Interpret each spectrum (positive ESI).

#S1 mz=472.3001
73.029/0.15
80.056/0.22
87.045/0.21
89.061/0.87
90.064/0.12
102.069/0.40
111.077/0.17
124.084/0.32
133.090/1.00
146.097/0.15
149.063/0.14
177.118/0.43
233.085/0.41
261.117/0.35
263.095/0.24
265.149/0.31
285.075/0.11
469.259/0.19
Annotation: Fragments with one fitting formula: 89.061 C4H9O2+, 87.045 C4H7O2+, 73.029 C3H5O2+. Formula: undetermined. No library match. tR 3.9 min.

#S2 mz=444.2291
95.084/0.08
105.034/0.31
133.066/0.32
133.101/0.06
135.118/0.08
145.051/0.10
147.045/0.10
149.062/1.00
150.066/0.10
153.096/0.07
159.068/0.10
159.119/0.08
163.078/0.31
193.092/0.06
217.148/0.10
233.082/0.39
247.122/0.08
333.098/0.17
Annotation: Ion formula probably C21H34NO9+. A better scan would help confirm this. tR 5.1 min.
Peak assignments: 233.082 = C13H13O4+; 163.078 = C10H11O2+; 159.119 = C12H15+; 149.062 = C9H9O2+; 147.045 = C9H7O2+; 145.051 = C6H9O4+; 135.118 = C10H15+; 133.101 = C10H13+; 133.066 = C9H9O+; 105.034 = C7H5O+

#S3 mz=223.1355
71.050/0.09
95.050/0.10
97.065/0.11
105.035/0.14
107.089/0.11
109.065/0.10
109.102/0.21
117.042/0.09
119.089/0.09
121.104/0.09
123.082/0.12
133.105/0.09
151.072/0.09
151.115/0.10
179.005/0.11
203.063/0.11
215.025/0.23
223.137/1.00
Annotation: Ion formula probably C13H19O3+. A better scan would help confirm this. tR 3.4 min.

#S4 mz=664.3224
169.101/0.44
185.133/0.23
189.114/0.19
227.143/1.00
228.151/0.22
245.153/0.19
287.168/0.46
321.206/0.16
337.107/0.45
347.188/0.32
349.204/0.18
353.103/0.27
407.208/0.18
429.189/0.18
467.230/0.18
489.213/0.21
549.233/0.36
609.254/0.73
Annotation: Ion formula probably C30H50NO15+. This ion alone may not settle the call. tR 5.4 min.
Peak assignments: 549.233 = C28H37O11+; 467.230 = C24H35O9+; 407.208 = C22H31O7+; 353.103 = C20H17O6+; 349.204 = C20H29O5+; 347.188 = C20H27O5+; 337.107 = C20H17O5+; 321.206 = C19H29O4+; 245.153 = C16H21O2+; 227.143 = C16H19O+; 189.114 = C9H17O4+; 185.133 = C14H17+; 169.101 = C13H13+

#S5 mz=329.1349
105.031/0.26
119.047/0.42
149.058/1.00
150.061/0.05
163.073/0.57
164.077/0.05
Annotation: Formula: undetermined. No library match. tR 6.4 min.

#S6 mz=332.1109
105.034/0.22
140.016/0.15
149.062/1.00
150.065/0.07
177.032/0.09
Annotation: Formula candidates: C13H22N3O3S2+, score 0.10. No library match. tR 5.0 min.

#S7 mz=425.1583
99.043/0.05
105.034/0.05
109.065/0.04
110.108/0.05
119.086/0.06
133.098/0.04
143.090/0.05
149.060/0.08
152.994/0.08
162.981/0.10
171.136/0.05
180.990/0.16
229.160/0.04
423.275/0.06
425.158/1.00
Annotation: Ion formula probably C22H26NaO7+. This ion alone may not settle the call. tR 5.5 min.
Peak assignments: 425.158 = C22H26NaO7+ precursor; 149.060 = C9H9O2+; 119.086 = C9H11+; 109.065 = C7H9O+; 105.034 = C7H5O+

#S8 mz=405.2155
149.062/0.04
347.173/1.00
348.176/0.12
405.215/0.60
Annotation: Formula candidates: C25H29N2O3+, score 0.11. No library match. tR 2.9 min.

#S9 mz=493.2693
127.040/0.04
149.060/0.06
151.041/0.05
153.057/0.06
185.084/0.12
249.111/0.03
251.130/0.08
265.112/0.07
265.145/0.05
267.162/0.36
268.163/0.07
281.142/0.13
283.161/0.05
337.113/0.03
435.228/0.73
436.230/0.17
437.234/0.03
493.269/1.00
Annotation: Formula candidates: C29H37N2O5+, score 0.10. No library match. tR 3.2 min.

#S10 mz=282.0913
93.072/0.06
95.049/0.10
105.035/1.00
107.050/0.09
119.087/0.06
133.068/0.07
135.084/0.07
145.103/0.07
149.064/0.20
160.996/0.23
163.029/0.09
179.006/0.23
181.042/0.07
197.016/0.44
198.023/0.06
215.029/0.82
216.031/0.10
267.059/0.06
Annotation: Formula candidates: C12H16N3O3S+, score 0.66. The first would be C12H15N3O3S as [M+H]+. Under C12H16N3O3S+: fragments: 215.029 C11H7N2OS+, 198.023 C8H8NO3S+, 149.064 C6H13O2S+, 145.103 C11H13+, 133.068 C6H13OS+, 119.087 C9H11+, 107.050 C7H7O+, 105.035 C7H5O+, 95.049 C6H7O+, 93.072 C7H9+. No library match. tR 3.8 min.

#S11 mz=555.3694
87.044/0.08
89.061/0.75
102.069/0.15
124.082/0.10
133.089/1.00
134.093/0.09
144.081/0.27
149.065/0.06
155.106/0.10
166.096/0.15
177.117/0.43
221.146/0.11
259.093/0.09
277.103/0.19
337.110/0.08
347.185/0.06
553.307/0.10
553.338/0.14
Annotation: Fragments with one fitting formula: 89.061 C4H9O2+, 87.044 C4H7O2+. Formula: undetermined. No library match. tR 4.0 min.

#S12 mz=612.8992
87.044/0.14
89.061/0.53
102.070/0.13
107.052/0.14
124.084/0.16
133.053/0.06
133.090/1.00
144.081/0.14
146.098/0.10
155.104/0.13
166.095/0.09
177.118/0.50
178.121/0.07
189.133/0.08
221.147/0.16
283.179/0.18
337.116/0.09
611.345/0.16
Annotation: Fragments with one fitting formula: 89.061 C4H9O2+, 87.044 C4H7O2+. Formula: undetermined. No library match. tR 4.1 min.

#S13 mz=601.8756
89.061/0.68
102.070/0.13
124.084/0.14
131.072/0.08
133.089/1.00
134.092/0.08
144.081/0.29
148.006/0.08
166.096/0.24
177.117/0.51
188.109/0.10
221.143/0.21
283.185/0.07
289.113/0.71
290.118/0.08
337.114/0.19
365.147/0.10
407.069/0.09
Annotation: Fragments with one fitting formula: 89.061 C4H9O2+. Formula: undetermined. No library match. tR 4.1 min.

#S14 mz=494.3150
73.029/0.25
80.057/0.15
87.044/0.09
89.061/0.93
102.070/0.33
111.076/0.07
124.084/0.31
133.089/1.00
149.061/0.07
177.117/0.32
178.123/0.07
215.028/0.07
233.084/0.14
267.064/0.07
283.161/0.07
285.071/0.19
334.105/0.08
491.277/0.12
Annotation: Fragments with one fitting formula: 89.061 C4H9O2+, 87.044 C4H7O2+, 73.029 C3H5O2+. Formula: undetermined. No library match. tR 3.9 min.

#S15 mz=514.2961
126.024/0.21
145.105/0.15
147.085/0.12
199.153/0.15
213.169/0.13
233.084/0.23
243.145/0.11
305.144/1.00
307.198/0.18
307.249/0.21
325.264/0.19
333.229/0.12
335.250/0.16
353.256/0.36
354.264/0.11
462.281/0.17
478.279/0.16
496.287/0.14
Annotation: Neutral losses: H2O to 496.287, 2 H2O to 478.279. Formula candidates: C25H44N3O6S+, score 0.18. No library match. tR 3.8 min.

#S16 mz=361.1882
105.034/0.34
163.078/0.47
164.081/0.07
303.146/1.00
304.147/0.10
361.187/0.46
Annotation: Ion formula probably C20H26NO5+. The selected precursor is its M+1 isotope peak. tR 2.7 min.

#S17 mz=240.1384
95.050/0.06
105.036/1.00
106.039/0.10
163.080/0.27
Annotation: Formula candidates: C16H18NO+, score 0.73. The first would be C16H17NO as [M+H]+. Under C16H18NO+: main product ions: 105.036 C7H5O+, 95.050 C6H7O+. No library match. tR 4.5 min.

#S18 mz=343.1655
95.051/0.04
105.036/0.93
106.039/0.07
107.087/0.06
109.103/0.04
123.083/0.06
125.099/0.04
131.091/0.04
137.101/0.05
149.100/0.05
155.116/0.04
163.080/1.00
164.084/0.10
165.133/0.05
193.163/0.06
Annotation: Fragments with one fitting formula: 123.083 C8H11O+, 107.087 C8H11+. Formula: undetermined. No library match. tR 4.3 min.

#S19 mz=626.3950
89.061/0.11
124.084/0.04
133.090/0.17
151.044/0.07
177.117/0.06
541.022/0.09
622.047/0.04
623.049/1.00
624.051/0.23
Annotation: Ion formula probably C33H56NO10+. This spectrum alone may not be enough to confirm it. Some main peaks are unassigned, so the spectrum may be mixed. tR 4.1 min.

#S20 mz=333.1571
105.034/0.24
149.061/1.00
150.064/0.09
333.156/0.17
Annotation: [M+NH4]+ of C18H18O5; best candidate, uncertain: Diethylene glycol dibenzoate, O=C(OCCOCCOC(=O)c1ccccc1)c1ccccc1. The selected precursor is its M+1 isotope peak. tR 2.8 min.

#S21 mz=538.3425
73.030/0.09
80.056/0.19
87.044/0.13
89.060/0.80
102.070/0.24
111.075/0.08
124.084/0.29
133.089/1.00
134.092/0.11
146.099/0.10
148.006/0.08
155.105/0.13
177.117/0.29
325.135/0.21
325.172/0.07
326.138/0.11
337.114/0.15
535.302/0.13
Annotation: Fragments with one fitting formula: 89.060 C4H9O2+, 87.044 C4H7O2+, 73.030 C3H5O2+. Formula: undetermined. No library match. tR 4.0 min.

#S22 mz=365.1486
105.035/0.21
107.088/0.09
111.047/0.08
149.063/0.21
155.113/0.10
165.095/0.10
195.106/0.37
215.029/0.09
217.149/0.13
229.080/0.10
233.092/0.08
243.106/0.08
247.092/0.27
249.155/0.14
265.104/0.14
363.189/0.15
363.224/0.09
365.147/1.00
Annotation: Fragments with one fitting formula: 107.088 C8H11+. Formula: undetermined. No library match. tR 4.2 min.

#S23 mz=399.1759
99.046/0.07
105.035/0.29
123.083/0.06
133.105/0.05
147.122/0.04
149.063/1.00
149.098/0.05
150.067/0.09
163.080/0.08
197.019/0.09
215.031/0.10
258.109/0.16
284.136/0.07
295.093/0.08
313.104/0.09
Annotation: Ion formula probably C23H27O6+. A better scan would help confirm this. Some main peaks are unassigned, so the spectrum may be mixed. tR 4.5 min.

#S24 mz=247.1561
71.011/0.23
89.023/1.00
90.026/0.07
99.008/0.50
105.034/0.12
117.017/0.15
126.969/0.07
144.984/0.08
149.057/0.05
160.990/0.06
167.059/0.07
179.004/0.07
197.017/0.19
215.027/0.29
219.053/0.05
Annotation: C12H23O5+; most likely C12H22O5 as [M+H]+. No structure assigned. A better scan would help confirm this. tR 5.4 min.
Peak assignments: 117.017 = C4H5O4+; 105.034 = C7H5O+; 99.008 = C4H3O3+; 89.023 = C3H5O3+; 71.011 = C3H3O2+
Candidates for C12H22O5 [M+H]+, with the chance of each: 0.10 dibutyl (s)-malate, CCCCOC(=O)CC(O)C(=O)OCCCC; 0.90 something else

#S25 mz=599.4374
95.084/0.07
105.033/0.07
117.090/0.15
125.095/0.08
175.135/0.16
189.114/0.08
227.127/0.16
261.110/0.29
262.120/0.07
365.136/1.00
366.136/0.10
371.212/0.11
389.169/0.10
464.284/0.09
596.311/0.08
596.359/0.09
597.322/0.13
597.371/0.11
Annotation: Ion formula probably C30H63O11+. A better scan would help confirm this. Some main peaks are unassigned, so the spectrum may be mixed. tR 5.7 min.

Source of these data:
Source: Homo sapiens
Mass spectrometer: maXis
Preparation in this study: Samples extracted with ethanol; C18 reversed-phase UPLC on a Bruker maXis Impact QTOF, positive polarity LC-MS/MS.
Clinical group: healthy late preterm infant
Material: feces
Method: C18 RP-UPLC maXis Impact positive mode
